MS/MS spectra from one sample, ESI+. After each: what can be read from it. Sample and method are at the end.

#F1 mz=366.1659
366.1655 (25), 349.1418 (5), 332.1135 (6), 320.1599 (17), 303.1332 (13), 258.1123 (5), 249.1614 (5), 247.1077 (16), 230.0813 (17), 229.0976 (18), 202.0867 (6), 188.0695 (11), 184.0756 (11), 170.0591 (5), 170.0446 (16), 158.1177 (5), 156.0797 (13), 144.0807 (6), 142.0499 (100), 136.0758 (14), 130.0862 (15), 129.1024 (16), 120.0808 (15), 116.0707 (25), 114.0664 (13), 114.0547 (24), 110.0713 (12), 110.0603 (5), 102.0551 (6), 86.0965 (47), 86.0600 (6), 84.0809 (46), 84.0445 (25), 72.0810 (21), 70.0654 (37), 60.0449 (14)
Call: Tentative composition C17H24N3O6+. (p = 0.57). It comes off at 1.3 min.
Assigned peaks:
  m/z 60.0449 C2H6NO+
  m/z 70.0654 C4H8N+
  m/z 72.0810 C4H10N+
  m/z 84.0445 C4H6NO+
  m/z 84.0809 C5H10N+
  m/z 86.0600 C4H8NO+
  m/z 86.0965 C5H12N+
  m/z 102.0551 C4H8NO2+
  m/z 110.0603 C6H8NO+
  m/z 110.0713 C5H8N3+
  m/z 114.0547 C5H8NO2+
  m/z 114.0664 C4H8N3O+
  m/z 116.0707 C5H10NO2+
  m/z 120.0808 C8H10N+
  m/z 129.1024 C6H13N2O+
  m/z 130.0862 C6H12NO2+
  m/z 136.0758 C8H10NO+
  m/z 142.0499 C6H8NO3+
  m/z 144.0807 C10H10N+
  m/z 158.1177 C8H16NO2+
  m/z 170.0446 C7H8NO4+ (loss of C10H16N2O2)
  m/z 170.0591 C11H8NO+ (loss of C6H16N2O5)
  m/z 184.0756 C12H10NO+ (loss of C5H14N2O5)
  m/z 202.0867 C12H12NO2+ (loss of C5H12N2O4)
  m/z 229.0976 C13H13N2O2+ (loss of C4H11NO4)
  m/z 230.0813 C13H12NO3+ (loss of C4H12N2O3)
  m/z 247.1077 C13H15N2O3+ (loss of C4H9NO3)
  m/z 258.1123 C15H16NO3+ (loss of C2H8N2O3)
  m/z 303.1332 C16H19N2O4+ (loss of CH5NO2)
  m/z 320.1599 C16H22N3O4+ (loss of CH2O2)
  m/z 366.1655 C17H24N3O6+ (precursor)

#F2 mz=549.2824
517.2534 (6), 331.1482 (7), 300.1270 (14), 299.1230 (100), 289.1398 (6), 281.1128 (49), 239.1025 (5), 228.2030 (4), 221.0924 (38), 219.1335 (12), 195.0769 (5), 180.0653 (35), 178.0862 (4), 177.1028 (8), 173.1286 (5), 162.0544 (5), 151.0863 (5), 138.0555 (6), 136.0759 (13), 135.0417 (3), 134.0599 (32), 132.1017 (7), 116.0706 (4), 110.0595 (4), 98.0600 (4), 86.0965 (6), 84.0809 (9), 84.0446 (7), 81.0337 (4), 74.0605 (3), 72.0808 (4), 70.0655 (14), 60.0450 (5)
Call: Low-mass fragments fit 138.0555 C7H8NO2+, 136.0759 C8H10NO+, 86.0965 C5H12N+, 84.0809 C5H10N+, 84.0446 C4H6NO+, 70.0655 C4H8N+. Formula candidates: C28H41N2O9+ 0.08. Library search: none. It comes off at 1.3 min.

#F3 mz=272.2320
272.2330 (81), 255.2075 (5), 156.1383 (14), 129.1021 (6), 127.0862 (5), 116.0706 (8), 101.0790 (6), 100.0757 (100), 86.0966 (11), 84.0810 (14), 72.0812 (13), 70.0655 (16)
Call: C14H30N3O2+; most likely C14H29N3O2 as [M+H]+. No structure assigned. (p = 0.90). It comes off at 1.3 min.
Assigned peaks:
  m/z 70.0655 C4H8N+
  m/z 72.0812 C4H10N+
  m/z 84.0810 C5H10N+ (loss of C9H20N2O2)
  m/z 86.0966 C5H12N+ (loss of C9H18N2O2)
  m/z 100.0757 C5H10NO+ (loss of C9H20N2O)
  m/z 116.0706 C5H10NO2+ (loss of C9H20N2)
  m/z 127.0862 C6H11N2O+ (loss of C8H19NO)
  m/z 129.1021 C6H13N2O+ (loss of C8H17NO)
  m/z 156.1383 C9H18NO+ (loss of C5H12N2O)
  m/z 255.2075 C14H27N2O2+ (loss of NH3)
  m/z 272.2330 C14H30N3O2+ (precursor)

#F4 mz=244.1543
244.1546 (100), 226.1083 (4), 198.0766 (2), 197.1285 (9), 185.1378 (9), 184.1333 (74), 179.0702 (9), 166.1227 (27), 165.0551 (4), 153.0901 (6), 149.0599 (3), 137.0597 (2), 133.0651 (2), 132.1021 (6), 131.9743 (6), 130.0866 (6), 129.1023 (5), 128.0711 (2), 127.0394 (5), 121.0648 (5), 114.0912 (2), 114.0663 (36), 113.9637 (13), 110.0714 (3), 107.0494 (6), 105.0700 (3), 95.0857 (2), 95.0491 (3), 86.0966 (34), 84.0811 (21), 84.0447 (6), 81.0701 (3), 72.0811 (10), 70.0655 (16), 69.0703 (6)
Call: Tentative composition C12H22NO4+. (p = 0.69). It comes off at 1.3 min.
Assigned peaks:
  m/z 69.0703 C5H9+ (loss of C7H13NO4)
  m/z 70.0655 C4H8N+ (loss of C8H14O4)
  m/z 72.0811 C4H10N+ (loss of C8H12O4)
  m/z 84.0447 C4H6NO+ (loss of C8H16O3)
  m/z 84.0811 C5H10N+ (loss of C7H12O4)
  m/z 86.0966 C5H12N+ (loss of C7H10O4)
  m/z 107.0494 C7H7O+ (loss of C5H15NO3)
  m/z 121.0648 C8H9O+ (loss of C4H13NO3)
  m/z 127.0394 C6H7O3+ (loss of C6H15NO)
  m/z 130.0866 C6H12NO2+ (loss of C6H10O2)
  m/z 132.1021 C6H14NO2+ (loss of C6H8O2)
  m/z 153.0901 C9H13O2+ (loss of C3H9NO2)
  m/z 166.1227 C10H16NO+ (loss of C2H6O3)
  m/z 184.1333 C10H18NO2+ (loss of C2H4O2)
  m/z 244.1546 C12H22NO4+ (precursor)

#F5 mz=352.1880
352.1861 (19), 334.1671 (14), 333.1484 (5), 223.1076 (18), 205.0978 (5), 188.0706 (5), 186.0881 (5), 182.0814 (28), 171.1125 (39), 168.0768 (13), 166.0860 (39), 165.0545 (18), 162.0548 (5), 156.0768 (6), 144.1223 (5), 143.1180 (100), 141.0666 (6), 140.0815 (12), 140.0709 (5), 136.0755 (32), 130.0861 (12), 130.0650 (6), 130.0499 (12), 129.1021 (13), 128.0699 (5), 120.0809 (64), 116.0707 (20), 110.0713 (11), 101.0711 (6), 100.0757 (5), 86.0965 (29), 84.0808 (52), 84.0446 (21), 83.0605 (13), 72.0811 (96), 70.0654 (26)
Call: C17H26N3O5+; most likely C17H25N3O5 as [M+H]+. No structure assigned. (p = 0.71). It comes off at 1.3 min.
Assigned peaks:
  m/z 70.0654 C4H8N+
  m/z 72.0811 C4H10N+
  m/z 83.0605 C4H7N2+
  m/z 84.0446 C4H6NO+
  m/z 84.0808 C5H10N+
  m/z 86.0965 C5H12N+
  m/z 100.0757 C5H10NO+
  m/z 101.0711 C4H9N2O+
  m/z 110.0713 C5H8N3+
  m/z 116.0707 C5H10NO2+
  m/z 120.0809 C8H10N+
  m/z 128.0699 C6H10NO2+
  m/z 129.1021 C6H13N2O+
  m/z 130.0499 C5H8NO3+
  m/z 130.0650 C9H8N+
  m/z 130.0861 C6H12NO2+
  m/z 136.0755 C8H10NO+
  m/z 140.0709 C7H10NO2+
  m/z 140.0815 C6H10N3O+
  m/z 141.0666 C6H9N2O2+
  m/z 143.1180 C7H15N2O+
  m/z 156.0768 C6H10N3O2+ (loss of C11H16O3)
  m/z 162.0548 C9H8NO2+ (loss of C8H18N2O3)
  m/z 165.0545 C9H9O3+ (loss of C8H17N3O2)
  m/z 166.0860 C9H12NO2+ (loss of C8H14N2O3)
  m/z 168.0768 C7H10N3O2+ (loss of C10H16O3)
  m/z 171.1125 C8H15N2O2+ (loss of C9H11NO3)
  m/z 182.0814 C9H12NO3+ (loss of C8H14N2O2)
  m/z 186.0881 C7H12N3O3+ (loss of C10H14O2)
  m/z 188.0706 C11H10NO2+ (loss of C6H16N2O3)
  m/z 205.0978 C11H13N2O2+ (loss of C6H13NO3)
  m/z 223.1076 C11H15N2O3+ (loss of C6H11NO2)
  m/z 352.1861 C17H26N3O5+ (precursor)

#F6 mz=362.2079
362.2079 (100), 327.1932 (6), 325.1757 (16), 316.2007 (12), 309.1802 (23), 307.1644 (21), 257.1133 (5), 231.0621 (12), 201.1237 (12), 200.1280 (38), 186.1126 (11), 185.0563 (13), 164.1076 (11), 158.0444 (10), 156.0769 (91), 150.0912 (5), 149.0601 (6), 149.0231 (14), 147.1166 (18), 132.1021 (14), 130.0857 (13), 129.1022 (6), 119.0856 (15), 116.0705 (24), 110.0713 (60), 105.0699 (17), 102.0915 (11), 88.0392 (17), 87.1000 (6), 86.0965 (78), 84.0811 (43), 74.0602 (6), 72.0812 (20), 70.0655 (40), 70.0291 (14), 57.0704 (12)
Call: Tentative composition C19H28N3O4+. (p = 0.68). It comes off at 1.3 min.
Assigned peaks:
  m/z 57.0704 C4H9+
  m/z 70.0291 C3H4NO+
  m/z 70.0655 C4H8N+
  m/z 72.0812 C4H10N+
  m/z 74.0602 C3H8NO+
  m/z 84.0811 C5H10N+
  m/z 86.0965 C5H12N+
  m/z 88.0392 C3H6NO2+
  m/z 102.0915 C5H12NO+
  m/z 105.0699 C8H9+
  m/z 110.0713 C5H8N3+
  m/z 116.0705 C5H10NO2+
  m/z 119.0856 C9H11+
  m/z 129.1022 C6H13N2O+
  m/z 130.0857 C6H12NO2+
  m/z 132.1021 C6H14NO2+
  m/z 147.1166 C11H15+
  m/z 149.0231 C8H5O3+
  m/z 149.0601 C9H9O2+
  m/z 150.0912 C9H12NO+
  m/z 156.0769 C6H10N3O2+
  m/z 158.0444 C6H8NO4+
  m/z 164.1076 C10H14NO+ (loss of C9H14N2O3)
  m/z 185.0563 C7H9N2O4+ (loss of C12H19N)
  m/z 186.1126 C9H16NO3+ (loss of C10H12N2O)
  m/z 200.1280 C10H18NO3+ (loss of C9H10N2O)
  m/z 201.1237 C9H17N2O3+ (loss of C10H11NO)
  m/z 307.1644 C16H23N2O4+ (loss of C3H5N)
  m/z 309.1802 C16H25N2O4+ (loss of C3H3N)
  m/z 316.2007 C18H26N3O2+ (loss of CH2O2)
  m/z 362.2079 C19H28N3O4+ (precursor)

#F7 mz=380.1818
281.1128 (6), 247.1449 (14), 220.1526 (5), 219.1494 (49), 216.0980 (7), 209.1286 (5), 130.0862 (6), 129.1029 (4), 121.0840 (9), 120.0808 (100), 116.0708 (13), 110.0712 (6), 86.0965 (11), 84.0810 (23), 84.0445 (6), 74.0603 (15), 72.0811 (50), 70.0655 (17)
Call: Tentatively Val-Phe-Asp, CC(C)C(N)C(=O)NC(Cc1ccccc1)C(=O)NC(CC(=O)O)C(=O)O or a related isomer (C18H25N3O6, [M+H]+). Likely class: Polypeptides. (p = 0.61). It comes off at 1.3 min.
Chance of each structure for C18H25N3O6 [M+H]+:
  Val-Phe-Asp, CC(C)C(N)C(=O)NC(Cc1ccccc1)C(=O)NC(CC(=O)O)C(=O)O 61%
  other 39%
Assigned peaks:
  m/z 70.0655 C4H8N+
  m/z 72.0811 C4H10N+
  m/z 74.0603 C3H8NO+
  m/z 84.0445 C4H6NO+
  m/z 84.0810 C5H10N+
  m/z 86.0965 C5H12N+
  m/z 110.0712 C5H8N3+
  m/z 116.0708 C5H10NO2+
  m/z 120.0808 C8H10N+
  m/z 129.1029 C6H13N2O+
  m/z 130.0862 C6H12NO2+
  m/z 209.1286 C11H17N2O2+ (loss of C7H9NO4)
  m/z 216.0980 C8H14N3O4+ (loss of C10H12O2)
  m/z 219.1494 C13H19N2O+ (loss of C5H7NO5)
  m/z 247.1449 C14H19N2O2+ (loss of C4H7NO4)
  m/z 281.1128 C13H17N2O5+ (loss of C5H9NO)

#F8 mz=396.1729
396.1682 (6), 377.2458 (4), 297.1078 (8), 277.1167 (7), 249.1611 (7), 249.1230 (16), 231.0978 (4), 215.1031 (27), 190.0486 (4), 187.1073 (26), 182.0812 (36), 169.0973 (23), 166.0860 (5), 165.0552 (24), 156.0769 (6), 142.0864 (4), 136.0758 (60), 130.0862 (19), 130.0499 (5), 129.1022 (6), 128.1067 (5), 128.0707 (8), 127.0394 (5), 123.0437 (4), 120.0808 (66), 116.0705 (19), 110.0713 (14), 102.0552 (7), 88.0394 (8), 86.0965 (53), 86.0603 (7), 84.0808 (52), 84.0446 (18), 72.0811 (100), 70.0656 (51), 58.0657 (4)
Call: Tentative composition C16H27N3NaO7+. Another ion of the same compound would help confirm this. (p = 0.57). It comes off at 1.3 min.
Assigned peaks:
  m/z 58.0657 C3H8N+
  m/z 70.0656 C4H8N+
  m/z 72.0811 C4H10N+
  m/z 84.0446 C4H6NO+
  m/z 84.0808 C5H10N+
  m/z 86.0603 C4H8NO+
  m/z 86.0965 C5H12N+
  m/z 88.0394 C3H6NO2+
  m/z 102.0552 C4H8NO2+
  m/z 110.0713 C5H8N3+
  m/z 116.0705 C5H10NO2+
  m/z 120.0808 C8H10N+
  m/z 123.0437 C7H7O2+
  m/z 127.0394 C6H7O3+
  m/z 128.0707 C6H10NO2+
  m/z 128.1067 C7H14NO+
  m/z 129.1022 C6H13N2O+
  m/z 130.0499 C5H8NO3+
  m/z 130.0862 C6H12NO2+
  m/z 136.0758 C8H10NO+
  m/z 142.0864 C7H12NO2+
  m/z 156.0769 C6H10N3O2+
  m/z 165.0552 C9H9O3+
  m/z 166.0860 C9H12NO2+
  m/z 169.0973 C8H13N2O2+
  m/z 182.0812 C9H12NO3+
  m/z 187.1073 C8H15N2O3+
  m/z 190.0486 C8H9NNaO3+
  m/z 231.0978 C9H15N2O5+ (loss of C7H12NNaO2)
  m/z 249.1230 C13H17N2O3+ (loss of C3H10NNaO4)
  m/z 249.1611 C14H21N2O2+ (loss of C2H6NNaO5)
  m/z 277.1167 C12H18N2NaO4+ (loss of C4H9NO3)
  m/z 297.1078 C13H17N2O6+ (loss of C3H10NNaO)

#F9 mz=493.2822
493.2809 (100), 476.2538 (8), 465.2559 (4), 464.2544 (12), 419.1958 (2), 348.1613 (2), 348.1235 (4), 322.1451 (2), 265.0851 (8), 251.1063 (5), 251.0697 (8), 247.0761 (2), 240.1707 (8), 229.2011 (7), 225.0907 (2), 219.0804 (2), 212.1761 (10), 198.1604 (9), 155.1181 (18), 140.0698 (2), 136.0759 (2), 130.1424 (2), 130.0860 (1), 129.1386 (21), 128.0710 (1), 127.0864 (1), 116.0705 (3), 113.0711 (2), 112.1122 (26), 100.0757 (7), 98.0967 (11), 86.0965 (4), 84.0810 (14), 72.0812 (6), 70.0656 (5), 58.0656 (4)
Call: Tentatively O=C1CC2NCCCNCCCCN(CCCN1)C(=O)C1c3c(cccc32)OC1c1ccc(O)cc1 or a related isomer (C28H36N4O4, [M+H]+). (p = 0.51). It comes off at 1.3 min.
Chance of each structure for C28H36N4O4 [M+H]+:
  O=C1C2c3cc(ccc3OC2c2ccc(O)cc2)C2CC(O)=NCCCN1CCCCNCCCN2 30%
  O=C1CC2NCCCNCCCCN(CCCN1)C(=O)C1c3c(cccc32)OC1c1ccc(O)cc1 18%
  O=C1CC2NCCCNCCCCN(CCCN1)C(=O)C=Cc1ccc(O)c(c1)Oc1ccc2cc1 8%
  other 44%
Assigned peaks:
  m/z 58.0656 C3H8N+
  m/z 70.0656 C4H8N+
  m/z 72.0812 C4H10N+
  m/z 84.0810 C5H10N+
  m/z 86.0965 C5H12N+
  m/z 98.0967 C6H12N+
  m/z 100.0757 C5H10NO+
  m/z 112.1122 C7H14N+
  m/z 113.0711 C5H9N2O+
  m/z 116.0705 C5H10NO2+
  m/z 127.0864 C6H11N2O+
  m/z 128.0710 C6H10NO2+
  m/z 129.1386 C7H17N2+
  m/z 130.0860 C6H12NO2+
  m/z 136.0759 C8H10NO+
  m/z 140.0698 C7H10NO2+
  m/z 155.1181 C8H15N2O+
  m/z 198.1604 C10H20N3O+
  m/z 212.1761 C11H22N3O+
  m/z 219.0804 C16H11O+
  m/z 225.0907 C15H13O2+
  m/z 229.2011 C11H25N4O+
  m/z 240.1707 C12H22N3O2+
  m/z 247.0761 C17H11O2+
  m/z 251.0697 C16H11O3+
  m/z 251.1063 C17H15O2+
  m/z 265.0851 C17H13O3+
  m/z 322.1451 C20H20NO3+ (loss of C8H17N3O)
  m/z 348.1235 C21H18NO4+ (loss of C7H19N3)
  m/z 348.1613 C22H22NO3+ (loss of C6H15N3O)
  m/z 419.1958 C25H27N2O4+ (loss of C3H10N2)
  m/z 464.2544 C27H34N3O4+ (loss of CH3N)
  m/z 476.2538 C28H34N3O4+ (loss of NH3)
  m/z 493.2809 C28H37N4O4+ (precursor)

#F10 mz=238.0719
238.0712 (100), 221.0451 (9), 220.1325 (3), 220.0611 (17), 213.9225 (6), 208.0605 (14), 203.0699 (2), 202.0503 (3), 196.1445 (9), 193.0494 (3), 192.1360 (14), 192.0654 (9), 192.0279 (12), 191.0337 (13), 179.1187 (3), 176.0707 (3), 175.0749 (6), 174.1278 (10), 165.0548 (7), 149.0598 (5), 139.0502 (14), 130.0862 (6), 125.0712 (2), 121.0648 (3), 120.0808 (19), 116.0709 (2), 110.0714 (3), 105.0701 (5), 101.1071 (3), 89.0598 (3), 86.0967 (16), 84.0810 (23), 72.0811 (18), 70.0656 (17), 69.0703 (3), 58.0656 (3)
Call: Tentative composition C11H12NO5+. It comes off at 1.3 min.

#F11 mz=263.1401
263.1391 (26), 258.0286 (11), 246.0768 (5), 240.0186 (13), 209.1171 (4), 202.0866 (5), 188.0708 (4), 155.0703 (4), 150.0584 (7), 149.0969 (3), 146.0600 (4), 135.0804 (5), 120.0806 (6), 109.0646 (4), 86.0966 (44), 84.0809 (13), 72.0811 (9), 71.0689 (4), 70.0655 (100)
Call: C14H19N2O3+; most likely C14H18N2O3 as [M+H]+. No structure assigned. (p = 0.75). It comes off at 1.3 min.
Assigned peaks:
  m/z 70.0655 C4H8N+ (loss of C10H11NO3)
  m/z 72.0811 C4H10N+ (loss of C10H9NO3)
  m/z 84.0809 C5H10N+ (loss of C9H9NO3)
  m/z 86.0966 C5H12N+ (loss of C9H7NO3)
  m/z 120.0806 C8H10N+ (loss of C6H9NO3)
  m/z 135.0804 C9H11O+ (loss of C5H8N2O2)
  m/z 155.0703 C8H11O3+ (loss of C6H8N2)
  m/z 188.0708 C11H10NO2+ (loss of C3H9NO)
  m/z 202.0866 C12H12NO2+ (loss of C2H7NO)
  m/z 263.1391 C14H19N2O3+ (precursor)

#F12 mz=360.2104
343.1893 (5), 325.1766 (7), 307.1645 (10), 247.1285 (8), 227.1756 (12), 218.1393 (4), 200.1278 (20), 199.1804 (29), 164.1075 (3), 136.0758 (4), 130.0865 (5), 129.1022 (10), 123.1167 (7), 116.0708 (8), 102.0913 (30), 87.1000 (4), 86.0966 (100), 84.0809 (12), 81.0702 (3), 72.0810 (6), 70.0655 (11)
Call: Tentatively Leu-Ile-Asp, CCC(C)C(NC(=O)C(N)CC(C)C)C(=O)NC(CC(=O)O)C(=O)O or a related isomer (C16H29N3O6, [M+H]+). (p = 0.51). It comes off at 1.3 min.
Assigned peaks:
  m/z 70.0655 C4H8N+
  m/z 72.0810 C4H10N+
  m/z 84.0809 C5H10N+
  m/z 86.0966 C5H12N+
  m/z 102.0913 C5H12NO+
  m/z 116.0708 C5H10NO2+
  m/z 123.1167 C9H15+
  m/z 129.1022 C6H13N2O+
  m/z 130.0865 C6H12NO2+
  m/z 136.0758 C8H10NO+
  m/z 199.1804 C11H23N2O+ (loss of C5H7NO5)
  m/z 200.1278 C10H18NO3+ (loss of C6H12N2O3)
  m/z 227.1756 C12H23N2O2+ (loss of C4H7NO4)
  m/z 247.1285 C10H19N2O5+ (loss of C6H11NO)
  m/z 307.1645 C16H23N2O4+ (loss of 2 H2O + NH3)
  m/z 325.1766 C16H25N2O5+ (loss of H2O + NH3)

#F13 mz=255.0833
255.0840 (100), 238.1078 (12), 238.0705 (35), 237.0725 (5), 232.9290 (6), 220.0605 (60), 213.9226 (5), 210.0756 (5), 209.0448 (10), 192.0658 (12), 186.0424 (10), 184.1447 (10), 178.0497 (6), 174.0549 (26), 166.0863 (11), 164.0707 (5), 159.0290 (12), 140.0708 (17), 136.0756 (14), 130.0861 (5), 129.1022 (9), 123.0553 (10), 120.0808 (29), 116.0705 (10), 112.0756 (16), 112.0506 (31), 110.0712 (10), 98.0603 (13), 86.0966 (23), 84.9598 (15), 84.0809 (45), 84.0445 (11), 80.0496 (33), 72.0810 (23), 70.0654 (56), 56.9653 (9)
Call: Low-mass fragments fit 120.0808 C8H10N+, 116.0705 C5H10NO2+, 110.0712 C5H8N3+. Commonly read as 120.0808 (phenylalanine immonium), 110.0712 (histidine immonium), though other structures fit. No formula scored well. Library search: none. It comes off at 1.3 min.

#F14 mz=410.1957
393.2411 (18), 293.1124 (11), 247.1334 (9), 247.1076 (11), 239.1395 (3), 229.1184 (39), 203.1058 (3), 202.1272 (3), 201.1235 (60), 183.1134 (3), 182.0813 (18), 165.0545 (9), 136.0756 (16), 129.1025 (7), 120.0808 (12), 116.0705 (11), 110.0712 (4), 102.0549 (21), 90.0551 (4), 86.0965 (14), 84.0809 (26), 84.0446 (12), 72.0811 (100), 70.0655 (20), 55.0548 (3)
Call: Low-mass fragments fit 129.1025 C6H13N2O+, 120.0808 C8H10N+, 116.0705 C5H10NO2+, 102.0549 C4H8NO2+, 86.0965 C5H12N+, 84.0809 C5H10N+, 84.0446 C4H6NO+, 72.0811 C4H10N+, 70.0655 C4H8N+. Commonly read as 84.0809 (lysine or pipecolate immonium), 70.0655 (proline immonium), though other structures fit. No formula scored well. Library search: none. It comes off at 1.3 min.

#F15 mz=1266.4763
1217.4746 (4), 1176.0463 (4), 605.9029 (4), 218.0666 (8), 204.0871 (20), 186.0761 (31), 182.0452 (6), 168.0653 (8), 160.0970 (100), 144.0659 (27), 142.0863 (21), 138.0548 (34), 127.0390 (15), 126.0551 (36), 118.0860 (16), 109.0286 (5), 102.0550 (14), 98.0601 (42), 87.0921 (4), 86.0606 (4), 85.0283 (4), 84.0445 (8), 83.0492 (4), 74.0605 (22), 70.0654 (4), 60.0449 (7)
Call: Low-mass fragments fit 160.0970 C7H14NO3+, 144.0659 C6H10NO3+, 126.0551 C6H8NO2+, 118.0860 C5H12NO2+, 109.0286 C6H5O2+, 102.0550 C4H8NO2+, 84.0445 C4H6NO+, 74.0605 C3H8NO+, 60.0449 C2H6NO+. No formula scored well. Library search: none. It comes off at 1.4 min.

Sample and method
Organism or sample type: Mus musculus
Instrument: Q Exactive
Study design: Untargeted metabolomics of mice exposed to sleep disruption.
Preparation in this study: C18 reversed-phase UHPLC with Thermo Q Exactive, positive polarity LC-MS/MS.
Treatment: sleep disruption (group not specified)
Method: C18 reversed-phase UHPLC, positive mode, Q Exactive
Strain: C57BL/6N
Title: ONR MouseStudy
MassIVE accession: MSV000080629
